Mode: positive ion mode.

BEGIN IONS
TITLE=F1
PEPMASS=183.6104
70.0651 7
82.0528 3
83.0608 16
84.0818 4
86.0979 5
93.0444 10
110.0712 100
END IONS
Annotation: No formula scored well. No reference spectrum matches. Observed at 0.5 min.

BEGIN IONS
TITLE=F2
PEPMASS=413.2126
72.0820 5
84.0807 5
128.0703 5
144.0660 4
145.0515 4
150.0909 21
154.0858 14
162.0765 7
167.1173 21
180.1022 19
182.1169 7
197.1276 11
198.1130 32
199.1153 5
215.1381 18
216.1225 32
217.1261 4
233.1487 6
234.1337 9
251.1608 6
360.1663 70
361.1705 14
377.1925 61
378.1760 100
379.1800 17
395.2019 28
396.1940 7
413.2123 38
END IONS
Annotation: Precursor loses H2O to 395.2019, H2O + NH3 to 378.1760, 2 H2O to 377.1925. Tentative formulas, best first: C16H33N2O10+, score 0.71. Top candidate: [M+H]+ of C16H32N2O10. Assuming C16H33N2O10+: main product ions: 395.2019 C16H31N2O9+, 378.1760 C16H28NO9+, 377.1925 C16H29N2O8+, 360.1663 C16H26NO8+, 251.1608 C10H23N2O5+, 234.1337 C10H20NO5+, 233.1487 C10H21N2O4+, 216.1225 C10H18NO4+, 215.1381 C10H19N2O3+, 198.1130 C10H16NO3+, 197.1276 C10H17N2O2+, 182.1169 C10H16NO2+, 180.1022 C10H14NO2+, 167.1173 C9H15N2O+, 162.0765 C6H12NO4+, 154.0858 C8H12NO2+, 150.0909 C9H12NO+, 144.0660 C6H10NO3+, 128.0703 C6H10NO2+, 84.0807 C5H10N+. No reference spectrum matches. Observed at 0.2 min.

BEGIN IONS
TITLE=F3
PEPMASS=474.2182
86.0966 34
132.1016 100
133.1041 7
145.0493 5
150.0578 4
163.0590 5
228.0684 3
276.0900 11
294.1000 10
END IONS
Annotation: Ion formula probably C18H36NO13+. This ion alone may not settle the call. Confidence 0.89. Observed at 0.4 min.
Assigned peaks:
m/z 86.0966 C5H12N+
m/z 132.1016 C6H14NO2+
m/z 145.0493 C6H9O4+

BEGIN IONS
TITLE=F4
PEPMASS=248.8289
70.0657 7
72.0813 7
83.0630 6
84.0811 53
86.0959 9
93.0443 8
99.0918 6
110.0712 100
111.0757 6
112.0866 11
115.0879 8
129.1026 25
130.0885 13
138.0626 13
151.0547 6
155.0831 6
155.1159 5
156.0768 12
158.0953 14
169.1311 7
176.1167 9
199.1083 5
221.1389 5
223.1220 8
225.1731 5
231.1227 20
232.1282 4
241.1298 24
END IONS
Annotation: No formula scored well. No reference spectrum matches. Observed at 0.5 min.

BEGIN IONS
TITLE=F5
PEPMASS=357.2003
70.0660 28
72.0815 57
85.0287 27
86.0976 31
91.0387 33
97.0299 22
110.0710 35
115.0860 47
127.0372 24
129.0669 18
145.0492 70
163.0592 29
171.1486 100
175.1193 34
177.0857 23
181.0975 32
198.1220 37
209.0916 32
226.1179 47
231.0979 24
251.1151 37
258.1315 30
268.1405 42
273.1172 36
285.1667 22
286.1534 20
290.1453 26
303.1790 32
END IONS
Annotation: Low-mass fragments fit 115.0860 C5H11N2O+, 110.0710 C5H8N3+, 91.0387 C3H7O3+, 85.0287 C4H5O2+, 72.0815 C4H10N+. No formula scored well. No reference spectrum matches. Observed at 0.4 min.

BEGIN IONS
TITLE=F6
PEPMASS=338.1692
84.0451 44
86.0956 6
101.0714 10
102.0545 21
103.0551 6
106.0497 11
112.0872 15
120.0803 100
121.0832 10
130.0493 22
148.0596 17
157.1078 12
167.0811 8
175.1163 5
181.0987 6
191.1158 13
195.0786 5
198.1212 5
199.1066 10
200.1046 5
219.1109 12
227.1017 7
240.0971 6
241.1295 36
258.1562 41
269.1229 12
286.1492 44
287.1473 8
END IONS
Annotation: Low-mass fragments fit 157.1078 C6H13N4O+, 130.0493 C5H8NO3+, 106.0497 C3H8NO3+, 102.0545 C4H8NO2+, 101.0714 C4H9N2O+, 86.0956 C5H12N+, 84.0451 C4H6NO+. No formula scored well. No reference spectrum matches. Observed at 0.7 min.

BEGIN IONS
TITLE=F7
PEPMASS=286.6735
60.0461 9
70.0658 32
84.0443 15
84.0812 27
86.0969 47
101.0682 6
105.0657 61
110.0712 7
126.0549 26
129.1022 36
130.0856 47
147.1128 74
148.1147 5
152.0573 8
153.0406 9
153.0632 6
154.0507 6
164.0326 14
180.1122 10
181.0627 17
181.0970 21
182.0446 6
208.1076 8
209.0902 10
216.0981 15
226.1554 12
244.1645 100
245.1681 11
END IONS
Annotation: Low-mass fragments fit 86.0969 C5H12N+, 84.0812 C5H10N+, 84.0443 C4H6NO+, 70.0658 C4H8N+. No formula scored well. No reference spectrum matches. Observed at 0.4 min.

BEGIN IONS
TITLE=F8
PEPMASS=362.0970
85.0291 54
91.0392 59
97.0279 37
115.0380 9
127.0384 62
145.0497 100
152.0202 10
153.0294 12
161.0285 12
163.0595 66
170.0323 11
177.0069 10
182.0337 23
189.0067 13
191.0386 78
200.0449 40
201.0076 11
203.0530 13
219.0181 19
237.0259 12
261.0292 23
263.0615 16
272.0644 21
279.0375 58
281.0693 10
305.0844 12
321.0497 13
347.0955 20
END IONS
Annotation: Precursor loses C6H10O5 to 200.0449, C6H12O6 to 182.0337. Low-mass fragments fit 153.0294 C6H5N2O3+, 91.0392 C3H7O3+, 85.0291 C4H5O2+. No formula scored well. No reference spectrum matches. Observed at 0.3 min.

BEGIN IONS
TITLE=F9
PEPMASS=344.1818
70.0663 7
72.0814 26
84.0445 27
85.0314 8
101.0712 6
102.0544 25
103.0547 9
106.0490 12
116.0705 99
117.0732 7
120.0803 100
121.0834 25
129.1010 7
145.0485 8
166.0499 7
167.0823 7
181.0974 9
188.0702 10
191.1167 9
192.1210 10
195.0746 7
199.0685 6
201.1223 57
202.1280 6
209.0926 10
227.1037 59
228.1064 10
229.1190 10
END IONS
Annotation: Tentatively Glu-Val-Pro, CC(C)C(NC(=O)C(N)CCC(=O)O)C(=O)N1CCCC1C(=O)O or a related isomer (C15H25N3O6, [M+H]+). Class: Carboxylic acids and derivatives. Confidence 0.51. Observed at 0.6 min.
Assigned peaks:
m/z 72.0814 C4H10N+
m/z 84.0445 C4H6NO+
m/z 101.0712 C4H9N2O+
m/z 102.0544 C4H8NO2+
m/z 103.0547 C8H7+
m/z 106.0490 C3H8NO3+
m/z 116.0705 C5H10NO2+
m/z 166.0499 C8H8NO3+
m/z 167.0823 C8H11N2O2+
m/z 181.0974 C9H13N2O2+
m/z 188.0702 C11H10NO2+
m/z 201.1223 C9H17N2O3+
m/z 209.0926 C10H13N2O3+
m/z 227.1037 C10H15N2O4+
m/z 229.1190 C10H17N2O4+
Chance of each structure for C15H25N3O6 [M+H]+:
Glu-Val-Pro, CC(C)C(NC(=O)C(N)CCC(=O)O)C(=O)N1CCCC1C(=O)O, p=0.51
not listed, p=0.49

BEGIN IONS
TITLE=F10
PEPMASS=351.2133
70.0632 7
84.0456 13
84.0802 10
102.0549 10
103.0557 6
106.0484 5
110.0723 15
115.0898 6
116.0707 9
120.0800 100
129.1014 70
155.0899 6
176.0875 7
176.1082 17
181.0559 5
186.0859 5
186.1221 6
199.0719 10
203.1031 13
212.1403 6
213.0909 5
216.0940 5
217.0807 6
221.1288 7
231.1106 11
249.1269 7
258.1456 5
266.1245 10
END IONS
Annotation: Low-mass fragments fit 116.0707 C5H10NO2+, 102.0549 C4H8NO2+, 84.0802 C5H10N+. No formula scored well. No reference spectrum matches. Observed at 0.6 min.

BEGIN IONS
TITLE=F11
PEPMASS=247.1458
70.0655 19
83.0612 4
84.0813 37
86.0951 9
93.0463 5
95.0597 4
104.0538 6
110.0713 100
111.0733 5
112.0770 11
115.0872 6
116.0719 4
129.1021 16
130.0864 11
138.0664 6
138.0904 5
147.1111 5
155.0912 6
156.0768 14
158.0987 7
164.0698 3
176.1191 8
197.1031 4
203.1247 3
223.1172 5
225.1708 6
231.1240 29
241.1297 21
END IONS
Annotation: Low-mass fragments fit 130.0864 C6H12NO2+, 115.0872 C5H11N2O+, 84.0813 C5H10N+, 70.0655 C4H8N+. No formula scored well. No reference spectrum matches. Observed at 0.4 min.

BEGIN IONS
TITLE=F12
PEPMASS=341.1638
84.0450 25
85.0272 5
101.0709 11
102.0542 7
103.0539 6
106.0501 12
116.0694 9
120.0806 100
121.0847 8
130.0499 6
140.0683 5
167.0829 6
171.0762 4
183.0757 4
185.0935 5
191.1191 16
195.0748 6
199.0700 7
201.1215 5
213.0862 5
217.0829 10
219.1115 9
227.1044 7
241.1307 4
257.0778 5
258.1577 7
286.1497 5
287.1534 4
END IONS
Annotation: Low-mass fragments fit 130.0499 C5H8NO3+, 106.0501 C3H8NO3+, 103.0539 C8H7+, 102.0542 C4H8NO2+, 101.0709 C4H9N2O+, 84.0450 C4H6NO+. No formula scored well. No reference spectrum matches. Observed at 0.6 min.

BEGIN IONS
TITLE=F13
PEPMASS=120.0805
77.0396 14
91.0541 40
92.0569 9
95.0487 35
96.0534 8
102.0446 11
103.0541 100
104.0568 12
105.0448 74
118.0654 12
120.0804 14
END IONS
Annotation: The ion is C8H10N+. May be an in-source fragment. Observed at 0.5 min.

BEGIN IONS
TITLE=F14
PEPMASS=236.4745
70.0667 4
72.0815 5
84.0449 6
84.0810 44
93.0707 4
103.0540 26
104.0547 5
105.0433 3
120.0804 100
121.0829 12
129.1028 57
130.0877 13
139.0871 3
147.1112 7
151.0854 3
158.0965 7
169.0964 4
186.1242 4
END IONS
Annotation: No formula scored well. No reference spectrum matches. Observed at 0.5 min.

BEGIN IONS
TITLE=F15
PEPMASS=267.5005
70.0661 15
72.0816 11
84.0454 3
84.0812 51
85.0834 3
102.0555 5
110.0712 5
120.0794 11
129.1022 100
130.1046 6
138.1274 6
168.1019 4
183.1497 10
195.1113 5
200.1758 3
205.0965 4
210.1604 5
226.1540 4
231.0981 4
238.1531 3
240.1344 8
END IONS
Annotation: No formula scored well. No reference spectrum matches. Observed at 0.5 min.

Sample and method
Source given for the study: food metagenome
Acquired on: maXis
Preparation in this study: Ethanol extraction of food samples; C18 reversed-phase UHPLC on a Bruker maXis Impact, positive-mode LC-MS/MS.
This injection: food group: Infant_formula_NFS; material: Formula (go max); extract: ethanol; method: C18 RP-UHPLC, positive mode, maXis Impact
Data set: GFOP - Food - Plate15 grain
